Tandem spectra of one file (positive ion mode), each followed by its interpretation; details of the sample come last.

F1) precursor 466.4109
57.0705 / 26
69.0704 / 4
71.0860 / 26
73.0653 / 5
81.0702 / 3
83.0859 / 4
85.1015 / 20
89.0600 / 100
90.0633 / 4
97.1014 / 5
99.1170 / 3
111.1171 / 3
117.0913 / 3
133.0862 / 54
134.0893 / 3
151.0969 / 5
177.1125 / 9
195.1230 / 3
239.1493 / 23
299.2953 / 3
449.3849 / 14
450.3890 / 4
Tentatively CCCCCCCCCCCCCCCOCCOCCOCCOCCOCCO or a related isomer (C25H52O6, [M+NH4]+). Class: Organooxygen compounds. (p = 0.55). RT = 320 s.
Peak formulas, by exact mass: m/z 449.3849 C25H53O6+; m/z 239.1493 C10H23O6+; m/z 151.0969 C6H15O4+; m/z 97.1014 C7H13+; m/z 85.1015 C6H13+; m/z 83.0859 C6H11+; m/z 73.0653 C4H9O+; m/z 71.0860 C5H11+; m/z 57.0705 C4H9+
Chance of each structure for C25H52O6 [M+NH4]+: 0.55 CCCCCCCCCCCCCCCOCCOCCOCCOCCOCCO; 0.45 something else

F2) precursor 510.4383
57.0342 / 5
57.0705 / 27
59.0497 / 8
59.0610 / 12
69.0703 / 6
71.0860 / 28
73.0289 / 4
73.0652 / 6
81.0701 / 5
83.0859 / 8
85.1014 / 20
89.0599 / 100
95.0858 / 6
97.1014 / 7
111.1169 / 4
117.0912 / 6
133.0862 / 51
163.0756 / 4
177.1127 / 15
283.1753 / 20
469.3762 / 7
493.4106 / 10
Tentatively CCCCCCCCCCCCCCCOCCOCCOCCOCCOCCOCCO or a related isomer (C27H56O7, [M+NH4]+). (p = 0.51). RT = 320 s.
Peak formulas, by exact mass: m/z 493.4106 C27H57O7+; m/z 283.1753 C12H27O7+; m/z 163.0756 C10H11O2+; m/z 117.0912 C6H13O2+; m/z 111.1169 C8H15+; m/z 97.1014 C7H13+; m/z 95.0858 C7H11+; m/z 85.1014 C6H13+; m/z 83.0859 C6H11+; m/z 81.0701 C6H9+; m/z 73.0652 C4H9O+; m/z 73.0289 C3H5O2+; m/z 71.0860 C5H11+; m/z 69.0703 C5H9+; m/z 59.0497 C3H7O+; m/z 57.0705 C4H9+; m/z 57.0342 C3H5O+
Chance of each structure for C27H56O7 [M+NH4]+: 0.33 CCCCCCCCCCCCCCCOCCOCCOCCOCCOCCOCCO; 0.67 something else

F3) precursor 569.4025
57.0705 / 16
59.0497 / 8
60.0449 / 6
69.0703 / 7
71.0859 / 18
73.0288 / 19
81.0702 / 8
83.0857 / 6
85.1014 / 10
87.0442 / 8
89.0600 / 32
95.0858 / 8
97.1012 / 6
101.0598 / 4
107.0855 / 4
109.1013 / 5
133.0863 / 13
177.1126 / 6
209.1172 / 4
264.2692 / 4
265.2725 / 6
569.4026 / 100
Ion formula probably C30H58NaO8+. This ion alone may not settle the call. (p = 0.69). RT = 321 s.
Peak formulas, by exact mass: m/z 569.4026 precursor; m/z 209.1172 C12H17O3+; m/z 109.1013 C8H13+; m/z 107.0855 C8H11+; m/z 101.0598 C5H9O2+; m/z 97.1012 C7H13+; m/z 95.0858 C7H11+; m/z 87.0442 C4H7O2+; m/z 85.1014 C6H13+; m/z 83.0857 C6H11+; m/z 81.0702 C6H9+; m/z 73.0288 C3H5O2+; m/z 71.0859 C5H11+; m/z 69.0703 C5H9+; m/z 59.0497 C3H7O+; m/z 57.0705 C4H9+

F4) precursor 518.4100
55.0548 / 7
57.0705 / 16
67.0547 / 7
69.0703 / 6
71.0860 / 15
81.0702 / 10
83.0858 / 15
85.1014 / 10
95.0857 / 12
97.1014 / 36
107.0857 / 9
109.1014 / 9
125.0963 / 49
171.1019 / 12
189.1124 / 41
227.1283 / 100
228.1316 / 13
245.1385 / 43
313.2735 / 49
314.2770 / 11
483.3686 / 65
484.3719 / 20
Ion formula probably C28H56NO7+. RT = 321 s.
Peak formulas, by exact mass: m/z 483.3686 C28H51O6+; m/z 313.2735 C19H37O3+; m/z 245.1385 C12H21O5+; m/z 227.1283 C12H19O4+; m/z 189.1124 C9H17O4+; m/z 171.1019 C9H15O3+; m/z 125.0963 C8H13O+; m/z 109.1014 C8H13+; m/z 107.0857 C8H11+; m/z 97.1014 C7H13+; m/z 95.0857 C7H11+; m/z 85.1014 C6H13+; m/z 83.0858 C6H11+; m/z 81.0702 C6H9+; m/z 71.0860 C5H11+; m/z 69.0703 C5H9+; m/z 67.0547 C5H7+; m/z 57.0705 C4H9+; m/z 55.0548 C4H7+

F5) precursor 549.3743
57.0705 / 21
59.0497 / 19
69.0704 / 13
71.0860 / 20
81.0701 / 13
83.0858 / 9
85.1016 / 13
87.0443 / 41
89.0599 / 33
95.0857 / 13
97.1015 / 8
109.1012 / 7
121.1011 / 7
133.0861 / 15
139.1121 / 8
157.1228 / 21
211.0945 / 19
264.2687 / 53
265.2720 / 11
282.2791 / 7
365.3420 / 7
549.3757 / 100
Ion formula probably C30H54NaO7+. This scan alone may not settle the call. (p = 0.79). RT = 322 s.
Peak formulas, by exact mass: m/z 549.3757 precursor; m/z 211.0945 C9H16NaO4+; m/z 157.1228 C9H17O2+; m/z 139.1121 C9H15O+; m/z 121.1011 C9H13+; m/z 109.1012 C8H13+; m/z 97.1015 C7H13+; m/z 95.0857 C7H11+; m/z 87.0443 C4H7O2+; m/z 85.1016 C6H13+; m/z 83.0858 C6H11+; m/z 81.0701 C6H9+; m/z 71.0860 C5H11+; m/z 69.0704 C5H9+; m/z 59.0497 C3H7O+; m/z 57.0705 C4H9+

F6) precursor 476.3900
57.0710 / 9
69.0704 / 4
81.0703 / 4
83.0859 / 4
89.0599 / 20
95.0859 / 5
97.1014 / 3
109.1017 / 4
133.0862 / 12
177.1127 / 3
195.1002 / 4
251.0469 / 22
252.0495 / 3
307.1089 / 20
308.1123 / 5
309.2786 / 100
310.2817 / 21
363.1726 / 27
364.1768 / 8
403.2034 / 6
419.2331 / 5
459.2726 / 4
Small ions: 89.0599 C4H9O2+, 57.0710 C4H9+. Possible markers: 89.0599 (polyethylene glycol unit). No formula scored well. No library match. RT = 323 s

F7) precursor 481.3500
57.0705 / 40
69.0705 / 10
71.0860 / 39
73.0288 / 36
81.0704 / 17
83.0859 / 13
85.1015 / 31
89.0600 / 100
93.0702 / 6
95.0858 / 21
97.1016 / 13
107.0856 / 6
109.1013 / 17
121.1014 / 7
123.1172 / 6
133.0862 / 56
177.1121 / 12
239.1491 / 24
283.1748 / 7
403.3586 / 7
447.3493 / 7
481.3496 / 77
Ion C26H50NaO6+, likely [M+Na]+ of C26H50O6; structure open. This ion alone may not settle the call. (p = 0.83). RT = 323 s.
Peak formulas, by exact mass: m/z 481.3496 precursor; m/z 239.1491 C10H23O6+; m/z 123.1172 C9H15+; m/z 121.1014 C9H13+; m/z 109.1013 C8H13+; m/z 107.0856 C8H11+; m/z 97.1016 C7H13+; m/z 95.0858 C7H11+; m/z 93.0702 C7H9+; m/z 85.1015 C6H13+; m/z 83.0859 C6H11+; m/z 81.0704 C6H9+; m/z 73.0288 C3H5O2+; m/z 71.0860 C5H11+; m/z 69.0705 C5H9+; m/z 57.0705 C4H9+

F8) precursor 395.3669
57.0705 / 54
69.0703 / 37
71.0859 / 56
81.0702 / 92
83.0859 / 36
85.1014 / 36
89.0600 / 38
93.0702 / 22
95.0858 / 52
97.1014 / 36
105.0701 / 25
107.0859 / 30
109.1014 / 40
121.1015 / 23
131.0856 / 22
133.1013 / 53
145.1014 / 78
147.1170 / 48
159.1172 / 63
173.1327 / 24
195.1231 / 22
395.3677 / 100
Ion C29H47+, likely [M+H-2H2O]+ of C29H50O2; structure open. Class: Steroids and steroid derivatives. (p = 0.86). RT = 323 s.
Peak formulas, by exact mass: m/z 395.3677 precursor; m/z 173.1327 C13H17+; m/z 159.1172 C12H15+; m/z 147.1170 C11H15+; m/z 145.1014 C11H13+; m/z 133.1013 C10H13+; m/z 131.0856 C10H11+; m/z 121.1015 C9H13+; m/z 109.1014 C8H13+; m/z 107.0859 C8H11+; m/z 105.0701 C8H9+; m/z 97.1014 C7H13+; m/z 95.0858 C7H11+; m/z 93.0702 C7H9+; m/z 85.1014 C6H13+; m/z 83.0859 C6H11+; m/z 81.0702 C6H9+; m/z 71.0859 C5H11+; m/z 69.0703 C5H9+; m/z 57.0705 C4H9+

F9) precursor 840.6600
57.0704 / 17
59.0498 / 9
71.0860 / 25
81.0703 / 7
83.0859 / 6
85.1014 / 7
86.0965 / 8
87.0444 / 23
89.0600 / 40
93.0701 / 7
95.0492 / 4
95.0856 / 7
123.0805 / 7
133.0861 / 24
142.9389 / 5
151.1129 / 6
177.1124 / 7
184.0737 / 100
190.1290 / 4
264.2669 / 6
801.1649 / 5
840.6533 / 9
Small ions: 151.1129 C10H15O+, 95.0856 C7H11+, 93.0701 C7H9+, 89.0600 C4H9O2+, 87.0444 C4H7O2+, 86.0965 C5H12N+, 85.1014 C6H13+, 83.0859 C6H11+, 81.0703 C6H9+, 71.0860 C5H11+, 59.0498 C3H7O+, 57.0704 C4H9+. Possible markers: 89.0600 (polyethylene glycol unit). No formula scored well. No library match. RT = 324 s

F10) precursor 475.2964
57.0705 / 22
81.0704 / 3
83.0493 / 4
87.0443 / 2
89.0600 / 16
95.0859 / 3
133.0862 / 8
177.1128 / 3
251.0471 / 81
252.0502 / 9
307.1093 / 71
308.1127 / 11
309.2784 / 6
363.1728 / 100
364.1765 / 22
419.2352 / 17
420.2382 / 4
Ion C28H44O4P+, likely [M+H]+ of C28H43O4P; structure open. (p = 0.89). RT = 325 s.
Peak formulas, by exact mass: m/z 419.2352 C24H36O4P+; m/z 363.1728 C20H28O4P+; m/z 307.1093 C16H20O4P+; m/z 251.0471 C12H12O4P+; m/z 57.0705 C4H9+
Chance of each structure for C28H43O4P [M+H]+: 0.30 bis(2,4-ditert-butylphenyl) hydrogen phosphate, CC(C)(C)c1ccc(OP(=O)(O)Oc2ccc(C(C)(C)C)cc2C(C)(C)C)c(C(C)(C)C)c1; 0.07 bis(2,6-ditert-butylphenyl) hydrogen phosphate, CC(C)(C)c1cccc(C(C)(C)C)c1OP(=O)(O)Oc1c(C(C)(C)C)cccc1C(C)(C)C; 0.04 CC(C)(C)CC(C)(C)c1ccc(OP(=O)(O)Oc2ccc(C(C)(C)CC(C)(C)C)cc2)cc1; 0.03 bis(3,5-ditert-butylphenyl) hydrogen phosphate, CC(C)(C)c1cc(OP(=O)(O)Oc2cc(C(C)(C)C)cc(C(C)(C)C)c2)cc(C(C)(C)C)c1; 0.56 something else

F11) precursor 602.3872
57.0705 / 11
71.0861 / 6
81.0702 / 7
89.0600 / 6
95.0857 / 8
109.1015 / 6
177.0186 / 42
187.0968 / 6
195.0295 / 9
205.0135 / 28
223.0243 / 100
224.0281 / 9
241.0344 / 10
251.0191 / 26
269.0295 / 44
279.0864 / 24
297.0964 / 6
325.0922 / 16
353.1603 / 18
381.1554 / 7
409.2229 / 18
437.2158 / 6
Ion C31H56NO10+, likely [M+NH4]+ of C31H52O10; structure open. (p = 0.76). RT = 326 s.
Peak formulas, by exact mass: m/z 325.0922 C15H17O8+; m/z 297.0964 C14H17O7+; m/z 279.0864 C14H15O6+; m/z 269.0295 C11H9O8+; m/z 251.0191 C11H7O7+; m/z 241.0344 C10H9O7+; m/z 223.0243 C10H7O6+; m/z 195.0295 C9H7O5+; m/z 187.0968 C9H15O4+; m/z 177.0186 C9H5O4+; m/z 109.1015 C8H13+; m/z 95.0857 C7H11+; m/z 89.0600 C4H9O2+; m/z 81.0702 C6H9+; m/z 71.0861 C5H11+; m/z 57.0705 C4H9+
Chance of each structure for C31H52O10 [M+NH4]+: 0.17 CCCCOC(=O)C1CC(C(=O)OCCCC)C(C(=O)OCCCC)C(C(=O)OCCCC)C1C(=O)OCCCC (in silico); 0.83 something else

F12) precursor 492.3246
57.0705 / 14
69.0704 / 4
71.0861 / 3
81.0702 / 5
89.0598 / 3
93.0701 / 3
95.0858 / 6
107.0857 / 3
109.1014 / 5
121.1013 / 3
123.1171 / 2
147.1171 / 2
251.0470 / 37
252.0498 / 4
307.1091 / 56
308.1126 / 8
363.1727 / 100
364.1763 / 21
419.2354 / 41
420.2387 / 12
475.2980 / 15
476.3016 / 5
Tentatively bis(2,4-ditert-butylphenyl) hydrogen phosphate, CC(C)(C)c1ccc(OP(=O)(O)Oc2ccc(C(C)(C)C)cc2C(C)(C)C)c(C(C)(C)C)c1 (C28H43O4P, [M+NH4]+). Class: Organic phosphoric acids and derivatives. (p = 0.63). RT = 326 s.
Peak formulas, by exact mass: m/z 475.2980 C28H44O4P+; m/z 419.2354 C24H36O4P+; m/z 363.1727 C20H28O4P+; m/z 307.1091 C16H20O4P+; m/z 251.0470 C12H12O4P+; m/z 109.1014 C8H13+; m/z 95.0858 C7H11+; m/z 81.0702 C6H9+; m/z 57.0705 C4H9+
Chance of each structure for C28H43O4P [M+NH4]+: 0.63 bis(2,4-ditert-butylphenyl) hydrogen phosphate, CC(C)(C)c1ccc(OP(=O)(O)Oc2ccc(C(C)(C)C)cc2C(C)(C)C)c(C(C)(C)C)c1; 0.04 bis(2,6-ditert-butylphenyl) hydrogen phosphate, CC(C)(C)c1cccc(C(C)(C)C)c1OP(=O)(O)Oc1c(C(C)(C)C)cccc1C(C)(C)C; 0.03 bis(3,5-ditert-butylphenyl) hydrogen phosphate, CC(C)(C)c1cc(OP(=O)(O)Oc2cc(C(C)(C)C)cc(C(C)(C)C)c2)cc(C(C)(C)C)c1; 0.30 something else

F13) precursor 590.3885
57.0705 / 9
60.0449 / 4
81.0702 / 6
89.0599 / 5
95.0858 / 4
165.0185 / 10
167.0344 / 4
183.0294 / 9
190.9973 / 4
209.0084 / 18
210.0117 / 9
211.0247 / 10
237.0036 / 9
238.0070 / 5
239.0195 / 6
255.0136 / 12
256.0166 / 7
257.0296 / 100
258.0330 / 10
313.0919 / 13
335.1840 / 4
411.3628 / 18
Small ions: 81.0702 C6H9+, 57.0705 C4H9+. No formula scored well. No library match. RT = 326 s

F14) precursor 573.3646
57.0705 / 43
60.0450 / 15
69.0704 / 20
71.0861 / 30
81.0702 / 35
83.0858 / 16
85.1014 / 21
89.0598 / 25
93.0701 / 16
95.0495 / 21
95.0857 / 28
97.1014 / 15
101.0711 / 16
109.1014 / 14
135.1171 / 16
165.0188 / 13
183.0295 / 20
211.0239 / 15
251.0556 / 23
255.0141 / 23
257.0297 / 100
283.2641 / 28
Small ions: 135.1171 C10H15+, 109.1014 C8H13+, 101.0711 C4H9N2O+, 97.1014 C7H13+, 95.0857 C7H11+, 93.0701 C7H9+, 89.0598 C4H9O2+, 85.1014 C6H13+, 83.0858 C6H11+, 81.0702 C6H9+, 71.0861 C5H11+, 69.0704 C5H9+, 60.0450 C2H6NO+, 57.0705 C4H9+. Possible markers: 89.0598 (polyethylene glycol unit). No formula scored well. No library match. RT = 327 s

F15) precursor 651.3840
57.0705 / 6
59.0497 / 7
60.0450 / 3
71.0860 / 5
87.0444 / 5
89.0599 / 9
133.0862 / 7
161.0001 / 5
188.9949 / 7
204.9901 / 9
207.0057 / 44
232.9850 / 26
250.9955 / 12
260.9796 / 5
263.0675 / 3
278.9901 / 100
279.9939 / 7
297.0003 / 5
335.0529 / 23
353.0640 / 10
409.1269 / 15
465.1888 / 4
Small ions: 89.0599 C4H9O2+, 59.0497 C3H7O+, 57.0705 C4H9+. No formula scored well. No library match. RT = 327 s

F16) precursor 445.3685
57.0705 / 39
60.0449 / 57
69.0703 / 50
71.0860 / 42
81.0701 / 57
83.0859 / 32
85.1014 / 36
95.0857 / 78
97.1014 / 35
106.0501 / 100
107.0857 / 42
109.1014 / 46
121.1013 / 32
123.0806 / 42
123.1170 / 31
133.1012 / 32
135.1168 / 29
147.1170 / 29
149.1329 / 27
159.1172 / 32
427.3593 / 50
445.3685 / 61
Ion formula probably C29H49O3+. This scan alone may not settle the call. (p = 0.85). RT = 327 s.
Peak formulas, by exact mass: m/z 445.3685 precursor; m/z 427.3593 C29H47O2+; m/z 159.1172 C12H15+; m/z 149.1329 C11H17+; m/z 147.1170 C11H15+; m/z 135.1168 C10H15+; m/z 133.1012 C10H13+; m/z 123.1170 C9H15+; m/z 123.0806 C8H11O+; m/z 121.1013 C9H13+; m/z 109.1014 C8H13+; m/z 107.0857 C8H11+; m/z 97.1014 C7H13+; m/z 95.0857 C7H11+; m/z 85.1014 C6H13+; m/z 83.0859 C6H11+; m/z 81.0701 C6H9+; m/z 71.0860 C5H11+; m/z 69.0703 C5H9+; m/z 57.0705 C4H9+

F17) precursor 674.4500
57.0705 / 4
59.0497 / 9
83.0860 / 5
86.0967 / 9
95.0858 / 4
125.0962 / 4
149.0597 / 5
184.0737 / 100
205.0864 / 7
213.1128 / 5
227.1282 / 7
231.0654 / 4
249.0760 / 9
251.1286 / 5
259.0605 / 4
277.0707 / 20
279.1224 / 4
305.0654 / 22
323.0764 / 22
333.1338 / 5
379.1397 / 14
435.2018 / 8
Small ions: 86.0967 C5H12N+, 59.0497 C3H7O+. No formula scored well. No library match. RT = 327 s

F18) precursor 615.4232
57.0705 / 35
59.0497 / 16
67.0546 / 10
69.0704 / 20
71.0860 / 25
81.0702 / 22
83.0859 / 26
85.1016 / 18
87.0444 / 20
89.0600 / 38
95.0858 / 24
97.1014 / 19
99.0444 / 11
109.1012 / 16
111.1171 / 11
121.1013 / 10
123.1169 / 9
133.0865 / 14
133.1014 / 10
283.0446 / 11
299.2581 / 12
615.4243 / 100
Ion C35H60NaO7+, likely [M+Na]+ of C35H60O7; structure open. (p = 0.73). RT = 328 s.
Peak formulas, by exact mass: m/z 615.4243 precursor; m/z 299.2581 C18H35O3+; m/z 133.1014 C10H13+; m/z 123.1169 C9H15+; m/z 121.1013 C9H13+; m/z 111.1171 C8H15+; m/z 109.1012 C8H13+; m/z 99.0444 C5H7O2+; m/z 97.1014 C7H13+; m/z 95.0858 C7H11+; m/z 87.0444 C4H7O2+; m/z 85.1016 C6H13+; m/z 83.0859 C6H11+; m/z 81.0702 C6H9+; m/z 71.0860 C5H11+; m/z 69.0704 C5H9+; m/z 67.0546 C5H7+; m/z 59.0497 C3H7O+; m/z 57.0705 C4H9+

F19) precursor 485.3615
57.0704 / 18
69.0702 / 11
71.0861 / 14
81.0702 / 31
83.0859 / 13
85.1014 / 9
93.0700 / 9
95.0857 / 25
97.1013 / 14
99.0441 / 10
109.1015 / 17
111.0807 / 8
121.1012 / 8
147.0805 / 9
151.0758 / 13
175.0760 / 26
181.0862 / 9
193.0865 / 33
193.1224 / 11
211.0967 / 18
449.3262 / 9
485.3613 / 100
Ion formula probably C29H50NaO4+. This ion alone may not settle the call. (p = 0.70). RT = 328 s.
Peak formulas, by exact mass: m/z 485.3613 precursor; m/z 211.0967 C11H15O4+; m/z 193.1224 C12H17O2+; m/z 193.0865 C11H13O3+; m/z 181.0862 C10H13O3+; m/z 175.0760 C11H11O2+; m/z 151.0758 C9H11O2+; m/z 147.0805 C10H11O+; m/z 121.1012 C9H13+; m/z 111.0807 C7H11O+; m/z 109.1015 C8H13+; m/z 99.0441 C5H7O2+; m/z 97.1013 C7H13+; m/z 95.0857 C7H11+; m/z 93.0700 C7H9+; m/z 85.1014 C6H13+; m/z 83.0859 C6H11+; m/z 81.0702 C6H9+; m/z 71.0861 C5H11+; m/z 69.0702 C5H9+; m/z 57.0704 C4H9+

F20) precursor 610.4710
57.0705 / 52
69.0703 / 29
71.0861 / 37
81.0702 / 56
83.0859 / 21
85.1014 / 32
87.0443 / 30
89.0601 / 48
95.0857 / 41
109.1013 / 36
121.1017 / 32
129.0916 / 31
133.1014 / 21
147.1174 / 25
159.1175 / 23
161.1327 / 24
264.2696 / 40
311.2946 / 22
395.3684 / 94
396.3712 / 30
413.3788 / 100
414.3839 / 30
Ion formula probably C35H64NO7+. (p = 0.56). RT = 328 s.
Peak formulas, by exact mass: m/z 413.3788 C29H49O+; m/z 311.2946 C20H39O2+; m/z 264.2696 C18H34N+; m/z 161.1327 C12H17+; m/z 159.1175 C12H15+; m/z 147.1174 C11H15+; m/z 133.1014 C10H13+; m/z 129.0916 C7H13O2+; m/z 121.1017 C9H13+; m/z 109.1013 C8H13+; m/z 95.0857 C7H11+; m/z 87.0443 C4H7O2+; m/z 85.1014 C6H13+; m/z 83.0859 C6H11+; m/z 81.0702 C6H9+; m/z 71.0861 C5H11+; m/z 69.0703 C5H9+; m/z 57.0705 C4H9+

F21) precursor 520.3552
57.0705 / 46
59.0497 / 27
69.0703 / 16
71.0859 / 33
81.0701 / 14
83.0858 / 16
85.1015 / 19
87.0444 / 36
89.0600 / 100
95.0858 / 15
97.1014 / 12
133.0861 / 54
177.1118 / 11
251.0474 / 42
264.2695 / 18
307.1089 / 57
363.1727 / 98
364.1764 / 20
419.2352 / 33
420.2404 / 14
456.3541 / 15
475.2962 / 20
Ion C30H51NO4P+, likely [M+NH4]+ of C30H47O4P; structure open. (p = 0.74). RT = 328 s.
Peak formulas, by exact mass: m/z 475.2962 C28H44O4P+; m/z 419.2352 C24H36O4P+; m/z 363.1727 C20H28O4P+; m/z 307.1089 C16H20O4P+; m/z 264.2695 C18H34N+; m/z 251.0474 C12H12O4P+; m/z 97.1014 C7H13+; m/z 95.0858 C7H11+; m/z 85.1015 C6H13+; m/z 83.0858 C6H11+; m/z 81.0701 C6H9+; m/z 71.0859 C5H11+; m/z 69.0703 C5H9+; m/z 59.0497 C3H7O+; m/z 57.0705 C4H9+
Chance of each structure for C30H47O4P [M+NH4]+: 0.45 bis(2,4-ditert-butylphenyl) ethyl phosphate, CCOP(=O)(Oc1ccc(C(C)(C)C)cc1C(C)(C)C)Oc1ccc(C(C)(C)C)cc1C(C)(C)C; 0.55 something else

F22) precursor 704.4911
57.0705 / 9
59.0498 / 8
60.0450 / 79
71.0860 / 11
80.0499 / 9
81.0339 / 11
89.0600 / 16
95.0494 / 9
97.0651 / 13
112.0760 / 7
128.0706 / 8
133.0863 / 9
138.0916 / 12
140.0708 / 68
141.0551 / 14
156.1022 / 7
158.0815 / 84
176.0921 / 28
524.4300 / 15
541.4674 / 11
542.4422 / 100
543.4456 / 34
Mass differences fit C6H10O5 to 542.4422, C6H12O6 to 524.4300. Small ions: 89.0600 C4H9O2+, 80.0499 C5H6N+, 71.0860 C5H11+, 60.0450 C2H6NO+, 59.0498 C3H7O+, 57.0705 C4H9+. Possible markers: 89.0600 (polyethylene glycol unit). No formula scored well. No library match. RT = 328 s

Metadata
Species: Homo sapiens
MS platform: Q Exactive
Run details: method: C18 reverse phase, positive ESI, Q Exactive; material: feces; time: day 6; extract: ethanol-water (9:1)
Repository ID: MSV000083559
